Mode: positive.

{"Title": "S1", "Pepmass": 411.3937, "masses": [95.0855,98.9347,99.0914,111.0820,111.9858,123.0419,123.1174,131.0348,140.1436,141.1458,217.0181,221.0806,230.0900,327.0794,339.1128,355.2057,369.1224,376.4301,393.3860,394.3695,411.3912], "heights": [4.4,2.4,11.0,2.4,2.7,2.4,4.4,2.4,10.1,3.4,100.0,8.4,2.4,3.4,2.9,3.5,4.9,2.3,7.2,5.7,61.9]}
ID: Fragments with one fitting formula: 140.1436 C9H18N+, 99.0914 C5H11N2+. Formula: undetermined. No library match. Retention 23.8 min.

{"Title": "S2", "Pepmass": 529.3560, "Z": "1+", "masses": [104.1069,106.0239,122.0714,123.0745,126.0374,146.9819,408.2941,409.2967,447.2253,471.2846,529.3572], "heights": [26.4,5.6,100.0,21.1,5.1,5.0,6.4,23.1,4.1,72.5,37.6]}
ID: Fragments with one fitting formula: 122.0714 C6H8N3+, 104.1069 C5H14NO+. Possible markers: 104.1069 (choline). Formula: undetermined. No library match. Retention 22.2 min.

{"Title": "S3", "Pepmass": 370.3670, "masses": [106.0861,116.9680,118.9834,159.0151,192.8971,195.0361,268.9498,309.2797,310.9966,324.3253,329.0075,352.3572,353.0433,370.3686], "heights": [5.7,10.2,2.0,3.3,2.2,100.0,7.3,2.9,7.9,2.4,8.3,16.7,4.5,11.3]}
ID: Composition C23H48NO2+; not identified further. A better scan would help confirm this. Much of the strong signal is not assigned to this ion. Retention 23.8 min.

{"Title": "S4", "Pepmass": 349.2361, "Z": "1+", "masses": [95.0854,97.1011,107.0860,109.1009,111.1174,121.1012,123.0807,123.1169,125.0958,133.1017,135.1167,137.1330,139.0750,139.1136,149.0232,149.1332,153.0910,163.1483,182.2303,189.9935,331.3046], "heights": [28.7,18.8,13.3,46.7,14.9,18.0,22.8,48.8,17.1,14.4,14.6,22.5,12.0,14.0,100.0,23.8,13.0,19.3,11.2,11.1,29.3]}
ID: Likely formula C21H32O4 ([M+H]+, ion C21H33O4+). Retention 24.3 min.
Annotated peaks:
- m/z 95.0854 C7H11+
- m/z 97.1011 C7H13+
- m/z 107.0860 C8H11+
- m/z 109.1009 C8H13+
- m/z 111.1174 C8H15+
- m/z 121.1012 C9H13+
- m/z 123.0807 C8H11O+
- m/z 123.1169 C9H15+
- m/z 125.0958 C8H13O+
- m/z 133.1017 C10H13+
- m/z 135.1167 C10H15+
- m/z 137.1330 C10H17+
- m/z 139.0750 C8H11O2+
- m/z 149.0232 C8H5O3+
- m/z 149.1332 C11H17+
- m/z 153.0910 C9H13O2+
- m/z 163.1483 C12H19+

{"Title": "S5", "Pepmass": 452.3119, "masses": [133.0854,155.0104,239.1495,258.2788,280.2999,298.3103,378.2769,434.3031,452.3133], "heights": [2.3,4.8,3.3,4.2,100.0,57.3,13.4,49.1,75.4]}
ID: A weak lead: LPE O-17:1, C22H46NO6P, [M+H]+. Retention 23.2 min.
Annotated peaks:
- m/z 155.0104 C3H8O5P+
- m/z 258.2788 C16H36NO+
- m/z 280.2999 C19H38N+
- m/z 298.3103 C19H40NO+
- m/z 378.2769 C19H41NO4P+ (loss of C3H6O2)
- m/z 434.3031 C22H45NO5P+ (loss of H2O)
- m/z 452.3133 C22H47NO6P+ (precursor)

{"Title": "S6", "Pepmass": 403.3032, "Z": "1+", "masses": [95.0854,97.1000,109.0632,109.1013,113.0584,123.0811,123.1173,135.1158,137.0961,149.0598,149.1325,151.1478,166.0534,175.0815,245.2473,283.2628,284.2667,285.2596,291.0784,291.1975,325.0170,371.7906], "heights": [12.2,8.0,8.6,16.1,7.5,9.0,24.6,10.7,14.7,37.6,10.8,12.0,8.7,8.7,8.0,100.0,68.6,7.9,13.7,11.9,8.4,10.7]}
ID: Tentative composition C22H43O6+. A better scan would help confirm this. Retention 22.0 min.
Annotated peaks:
- m/z 95.0854 C7H11+
- m/z 109.1013 C8H13+
- m/z 123.0811 C8H11O+
- m/z 123.1173 C9H15+
- m/z 137.0961 C9H13O+
- m/z 149.0598 C9H9O2+
- m/z 149.1325 C11H17+
- m/z 151.1478 C11H19+
- m/z 245.2473 C15H33O2+
- m/z 283.2628 C18H35O2+

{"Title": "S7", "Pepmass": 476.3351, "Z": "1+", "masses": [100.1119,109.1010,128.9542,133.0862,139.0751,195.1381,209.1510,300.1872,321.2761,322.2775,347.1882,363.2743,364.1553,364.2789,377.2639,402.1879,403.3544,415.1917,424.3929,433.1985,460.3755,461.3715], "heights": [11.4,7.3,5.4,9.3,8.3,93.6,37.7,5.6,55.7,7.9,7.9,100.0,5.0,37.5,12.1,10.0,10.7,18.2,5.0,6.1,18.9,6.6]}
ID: Tentative composition C28H46NO5+. A better scan would help confirm this. Retention 22.1 min.

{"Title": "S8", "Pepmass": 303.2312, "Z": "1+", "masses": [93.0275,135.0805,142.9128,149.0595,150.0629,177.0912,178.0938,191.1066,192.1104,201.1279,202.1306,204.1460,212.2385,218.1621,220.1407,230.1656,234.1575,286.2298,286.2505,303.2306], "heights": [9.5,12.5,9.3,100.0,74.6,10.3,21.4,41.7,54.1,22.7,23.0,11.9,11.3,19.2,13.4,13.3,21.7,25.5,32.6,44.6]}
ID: Tentative composition C20H31O2+. Much of the strong signal is not assigned to this ion. Retention 24.5 min.

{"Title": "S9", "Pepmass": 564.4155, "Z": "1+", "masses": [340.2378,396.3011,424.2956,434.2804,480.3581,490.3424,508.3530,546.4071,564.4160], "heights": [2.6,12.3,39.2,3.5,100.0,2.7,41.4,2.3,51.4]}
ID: Tentative composition C35H54N3O3+. Retention 23.5 min.
Annotated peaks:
- m/z 396.3011 C25H38N3O+
- m/z 424.2956 C26H38N3O2+
- m/z 480.3581 C30H46N3O2+ (loss of C5H8O)
- m/z 508.3530 C31H46N3O3+ (loss of C4H8)
- m/z 564.4160 C35H54N3O3+ (precursor)

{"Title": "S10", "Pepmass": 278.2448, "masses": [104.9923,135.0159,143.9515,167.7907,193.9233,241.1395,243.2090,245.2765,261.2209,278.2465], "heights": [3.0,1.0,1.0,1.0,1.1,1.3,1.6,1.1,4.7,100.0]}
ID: Tentative composition C16H33NNaO+. This ion alone may not settle the call. Retention 24.0 min.

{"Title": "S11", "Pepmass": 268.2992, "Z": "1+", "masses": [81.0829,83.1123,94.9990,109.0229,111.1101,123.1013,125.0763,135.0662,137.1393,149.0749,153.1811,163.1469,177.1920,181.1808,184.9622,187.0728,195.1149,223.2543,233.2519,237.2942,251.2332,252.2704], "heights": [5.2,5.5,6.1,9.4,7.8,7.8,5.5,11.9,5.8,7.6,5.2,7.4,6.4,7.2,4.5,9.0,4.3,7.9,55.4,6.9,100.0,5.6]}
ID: Tentative composition C18H38N+. Much of the strong signal is not assigned to this ion. Retention 22.1 min.

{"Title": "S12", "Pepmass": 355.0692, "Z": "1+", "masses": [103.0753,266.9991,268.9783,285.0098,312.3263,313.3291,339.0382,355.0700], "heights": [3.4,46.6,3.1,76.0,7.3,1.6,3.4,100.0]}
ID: Likely siloxane background ion. Retention 21.8 min.

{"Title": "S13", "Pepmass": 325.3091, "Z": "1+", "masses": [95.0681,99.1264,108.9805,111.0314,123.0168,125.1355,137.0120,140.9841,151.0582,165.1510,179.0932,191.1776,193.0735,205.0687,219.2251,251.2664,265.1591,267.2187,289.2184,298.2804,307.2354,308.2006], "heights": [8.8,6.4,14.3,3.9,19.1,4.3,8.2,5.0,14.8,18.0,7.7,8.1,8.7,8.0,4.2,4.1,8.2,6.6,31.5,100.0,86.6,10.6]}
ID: Composition C21H41O2+; not identified further. A better scan would help confirm this. Much of the strong signal is not assigned to this ion. Retention 22.0 min.

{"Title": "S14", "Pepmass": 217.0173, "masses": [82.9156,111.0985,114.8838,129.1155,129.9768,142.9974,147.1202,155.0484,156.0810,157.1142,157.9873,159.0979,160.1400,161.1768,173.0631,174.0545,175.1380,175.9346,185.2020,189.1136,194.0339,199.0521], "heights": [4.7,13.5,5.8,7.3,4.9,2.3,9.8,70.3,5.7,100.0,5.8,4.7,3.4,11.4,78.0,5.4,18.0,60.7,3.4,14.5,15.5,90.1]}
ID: Formula: undetermined. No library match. Retention 24.0 min.

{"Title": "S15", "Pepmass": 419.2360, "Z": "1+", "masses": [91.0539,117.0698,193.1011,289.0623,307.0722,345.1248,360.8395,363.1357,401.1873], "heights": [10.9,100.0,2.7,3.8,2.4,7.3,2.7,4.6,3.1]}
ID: Formula candidates: C31H31O+, score 0.56. Assuming C31H31O+: fragment formulas: 117.0698 C9H9+, 91.0539 C7H7+. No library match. Retention 23.6 min.

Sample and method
Source: Homo sapiens
Acquired on: LTQ Orbitrap Velos
Time: 0 hours
Method: lipidomics, positive mode
Treatment: icMERS-CoV infection
Material: Calu-3 2B4 cells
Study: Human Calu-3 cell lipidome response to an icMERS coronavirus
